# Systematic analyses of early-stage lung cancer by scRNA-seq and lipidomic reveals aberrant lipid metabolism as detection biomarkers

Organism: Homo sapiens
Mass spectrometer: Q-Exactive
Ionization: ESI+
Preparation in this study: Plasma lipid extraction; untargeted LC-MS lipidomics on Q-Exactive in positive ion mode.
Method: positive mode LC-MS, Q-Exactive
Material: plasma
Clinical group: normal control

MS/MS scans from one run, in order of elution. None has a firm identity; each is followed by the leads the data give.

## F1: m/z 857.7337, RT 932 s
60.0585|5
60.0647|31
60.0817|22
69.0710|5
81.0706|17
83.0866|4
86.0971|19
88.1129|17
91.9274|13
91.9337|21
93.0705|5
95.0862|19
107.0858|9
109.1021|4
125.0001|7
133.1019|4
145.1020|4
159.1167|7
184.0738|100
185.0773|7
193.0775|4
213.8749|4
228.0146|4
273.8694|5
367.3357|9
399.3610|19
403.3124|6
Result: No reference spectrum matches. Formula: undetermined. Small ions: 107.0858 C8H11+, 95.0862 C7H11+, 93.0705 C7H9+, 88.1129 C5H14N+, 86.0971 C5H12N+, 81.0706 C6H9+, 60.0817 C3H10N+.

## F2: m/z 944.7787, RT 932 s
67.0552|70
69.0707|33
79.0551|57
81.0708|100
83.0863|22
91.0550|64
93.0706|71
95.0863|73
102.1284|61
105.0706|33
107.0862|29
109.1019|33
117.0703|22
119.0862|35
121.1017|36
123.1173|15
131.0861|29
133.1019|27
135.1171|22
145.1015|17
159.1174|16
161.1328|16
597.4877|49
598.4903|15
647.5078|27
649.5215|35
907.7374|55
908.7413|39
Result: Ion formula probably C61H102NO6+. A better scan would help confirm this.
Annotated peaks: 67.0552 C5H7+; 69.0707 C5H9+; 79.0551 C6H7+; 81.0708 C6H9+; 83.0863 C6H11+; 91.0550 C7H7+; 93.0706 C7H9+; 95.0863 C7H11+; 105.0706 C8H9+; 107.0862 C8H11+; 109.1019 C8H13+; 117.0703 C9H9+; 119.0862 C9H11+; 121.1017 C9H13+; 123.1173 C9H15+; 131.0861 C10H11+; 133.1019 C10H13+; 135.1171 C10H15+; 145.1015 C11H13+; 159.1174 C12H15+; 161.1328 C12H17+; 597.4877 C39H65O4+; 647.5078 C43H67O4+; 649.5215 C43H69O4+

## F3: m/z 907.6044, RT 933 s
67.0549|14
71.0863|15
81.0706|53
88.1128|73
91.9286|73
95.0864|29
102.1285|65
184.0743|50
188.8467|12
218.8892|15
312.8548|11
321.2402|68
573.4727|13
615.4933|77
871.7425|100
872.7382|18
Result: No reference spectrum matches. Formula: undetermined. Small ions: 102.1285 C6H16N+, 95.0864 C7H11+, 88.1128 C5H14N+, 81.0706 C6H9+, 71.0863 C5H11+, 67.0549 C5H7+.
